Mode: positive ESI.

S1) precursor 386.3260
386.3259 999 C22H44NO4+ (precursor)
326.3051 168 C20H40NO2+ (loss of C2H4O2)
296.3309 55 C20H42N+ (loss of C2H2O4)
340.3567 46
58.0654 44 C3H8N+
186.2216 32 C12H28N+
125.0961 28 C8H13O+
83.0854 27 C6H11+
97.1012 27 C7H13+
95.0854 25 C7H11+
81.0699 25 C6H9+
184.2058 24 C12H26N+
327.3088 22
186.1485 21 C10H20NO2+
ID: Best ion formula, uncertain: C22H44NO4+. Observed at 313 s.

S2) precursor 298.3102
298.3098 999 C19H40NO+ (precursor)
240.2321 72 C15H30NO+ (loss of C4H10)
256.2635 21 C16H34NO+ (loss of C3H6)
81.0699 20 C6H9+
95.0856 19 C7H11+
109.1012 17 C8H13+ (loss of C11H27NO)
71.0493 16 C4H7O+
57.0337 14 C3H5O+
186.1850 14 C11H24NO+ (loss of C8H16)
71.0855 13 C5H11+
69.0700 13 C5H9+
67.0543 12 C5H7+
57.0702 12 C4H9+
83.0855 12 C6H11+
ID: Best ion formula, uncertain: C19H40NO+. Observed at 310 s.

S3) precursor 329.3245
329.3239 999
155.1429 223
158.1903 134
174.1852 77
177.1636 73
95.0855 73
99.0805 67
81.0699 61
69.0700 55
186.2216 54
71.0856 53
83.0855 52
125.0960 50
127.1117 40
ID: Fragments with one fitting formula: 127.1117 C8H15O+, 125.0960 C8H13O+, 99.0805 C6H11O+, 95.0855 C7H11+, 83.0855 C6H11+, 81.0699 C6H9+, 71.0856 C5H11+, 69.0700 C5H9+. No formula scored well. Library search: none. Observed at 311 s.

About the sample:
Source given for the study: built environment
Acquired on: Q Exactive
Surface location: garbage_can
Setting: research building
Material: metal surface swab
Method: C18 positive ESI Q Exactive Plus
Extract: 50% ethanol
Title: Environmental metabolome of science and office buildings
Tags: built environment
